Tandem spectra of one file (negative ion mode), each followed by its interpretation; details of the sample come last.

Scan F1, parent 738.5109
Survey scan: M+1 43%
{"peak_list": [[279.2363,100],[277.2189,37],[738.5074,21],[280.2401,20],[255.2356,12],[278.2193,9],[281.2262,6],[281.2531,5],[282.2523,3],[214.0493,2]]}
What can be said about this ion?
Ion formula C41H73NO8P-; adduct and structure open. This scan alone may not settle the call. Much of the strong signal is not assigned to this ion. RT 4.0 min. CE 20.

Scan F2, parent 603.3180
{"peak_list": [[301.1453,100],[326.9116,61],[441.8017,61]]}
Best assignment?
Best ion formula, uncertain: C33H47O10-. Much of the strong signal is not assigned to this ion. RT 0.4 min. CE 20.

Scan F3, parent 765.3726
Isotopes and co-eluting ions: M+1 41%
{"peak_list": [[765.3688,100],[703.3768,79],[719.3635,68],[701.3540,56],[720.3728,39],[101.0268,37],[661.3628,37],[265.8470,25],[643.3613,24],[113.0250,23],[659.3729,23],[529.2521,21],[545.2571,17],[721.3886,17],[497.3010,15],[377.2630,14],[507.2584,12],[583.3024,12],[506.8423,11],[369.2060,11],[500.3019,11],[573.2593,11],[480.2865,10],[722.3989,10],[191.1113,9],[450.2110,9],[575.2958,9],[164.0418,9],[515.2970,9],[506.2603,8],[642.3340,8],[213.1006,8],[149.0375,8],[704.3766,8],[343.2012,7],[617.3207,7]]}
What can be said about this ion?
Neutral losses: CH2O2 to 719.3635, CH2O2 + H2O to 701.3540. By mass alone: 113.0250 C5H5O3-. Commonly read as 113.0250 (hexuronic acid or hexose fragment), though other structures fit. RT 0.3 min. CE 20.

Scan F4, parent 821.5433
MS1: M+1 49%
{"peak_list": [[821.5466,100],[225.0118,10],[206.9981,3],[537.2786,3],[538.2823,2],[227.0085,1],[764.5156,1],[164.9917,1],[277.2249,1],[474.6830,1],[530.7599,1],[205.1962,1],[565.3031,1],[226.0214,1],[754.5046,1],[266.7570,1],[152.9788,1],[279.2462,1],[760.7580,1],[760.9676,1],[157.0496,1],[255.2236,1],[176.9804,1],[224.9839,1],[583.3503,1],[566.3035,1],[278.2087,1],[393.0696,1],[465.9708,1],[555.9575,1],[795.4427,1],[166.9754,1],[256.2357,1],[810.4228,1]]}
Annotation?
Best ion formula, uncertain: C43H81O12S-. RT 4.1 min. CE 20.

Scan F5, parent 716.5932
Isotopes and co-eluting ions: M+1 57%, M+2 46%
{"peak_list": [[680.6227,100,"C42H82NO5-"],[681.6102,46],[716.5889,31,"C42H83ClNO5- precursor"],[682.6042,11],[383.3476,11,"C25H48Cl-"],[383.3709,10,"C28H47-"],[348.7206,10],[438.3974,9,"C27H52NO3-"],[337.3557,7],[680.7266,5],[644.6033,4,"C42H78NO3-"],[662.5773,4],[426.3944,3],[328.7264,3],[378.3643,3],[424.3655,3],[225.2277,3],[306.2241,3],[427.3849,3],[483.3007,3]]}
Which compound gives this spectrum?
Probably Cer 42:1;O4, C42H83NO5, as [M+Cl]-. This ion alone may not settle the call. RT 5.7 min. CE 20.

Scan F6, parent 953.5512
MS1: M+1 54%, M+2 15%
{"peak_list": [[277.2155,100,"C18H29O2-"],[397.1308,46],[676.3486,43],[907.5682,32],[249.1939,29],[278.2151,26],[647.3366,11],[907.5022,10,"C45H81O14P2-"],[125.0182,9],[629.3200,9],[657.3524,9],[297.2549,9],[305.0994,7],[675.3706,6],[626.2042,6],[675.3362,6],[253.0792,5],[250.1940,5],[152.9932,5],[629.2880,5],[854.4777,5],[125.0269,5],[408.3373,4],[771.4609,4],[221.0697,4,"C5H19O5P2-"],[301.0941,4]]}
What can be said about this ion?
Best ion formula, uncertain: C47H87O15P2-. RT 3.3 min. CE 20.

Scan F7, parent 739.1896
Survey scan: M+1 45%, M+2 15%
{"peak_list": [[739.1936,100,"C36H35O17- precursor"],[293.0473,95,"C17H9O5-"],[413.0888,90,"C21H17O9-"],[593.1539,29,"C27H29O15-"],[341.0727,25,"C11H17O12-"],[205.0440,21],[311.0595,20,"C10H15O11-"],[205.0577,18],[265.0650,17],[235.0559,15],[163.0402,14,"C9H7O3-"],[594.1383,14],[414.0916,11],[161.0580,11],[474.1077,11],[294.0394,10],[473.1155,10,"C16H25O16-"],[294.0552,9],[323.0551,9,"C18H11O6-"],[335.0619,8,"C12H15O11-"],[282.0569,6],[145.0296,6,"C9H5O2-"],[378.4362,5],[619.1389,5],[265.0905,5,"C10H17O8-"],[266.0805,5],[342.0697,5],[353.0673,5,"C19H13O7-"],[295.0573,4],[620.1616,4],[325.0704,4],[161.0688,3],[283.0639,3],[270.0534,3],[120.0575,3],[179.0606,3]]}
What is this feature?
[M-H]- of C36H36O17; probably Isovitexin 2''-(6'''-p-coumaroylglucoside), O=C(C=Cc1ccc(O)cc1)OCC1OC(OC2C(c3c(O)cc4oc(-c5ccc(O)cc5)cc(=O)c4c3O)OC(CO)C(O)C2O)C(O)C(O)C1O or a near isomer. Likely class: Flavonoids. RT 0.2 min. CE 20.
Structure candidates for C36H36O17 [M-H]-, most likely first: 0.31 Isovitexin 2''-(6'''-p-coumaroylglucoside), O=C(C=Cc1ccc(O)cc1)OCC1OC(OC2C(c3c(O)cc4oc(-c5ccc(O)cc5)cc(=O)c4c3O)OC(CO)C(O)C2O)C(O)C(O)C1O | 0.69 not listed

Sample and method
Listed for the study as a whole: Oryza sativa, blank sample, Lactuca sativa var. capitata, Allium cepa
Acquired on: Waters Xevo G2 Q-Tof
Sample: cultivar: Kintaro; growth med: soil (promix and vermiculite); organism: Cucumis melo var. makuwa; tissue: leaf, stem
Title: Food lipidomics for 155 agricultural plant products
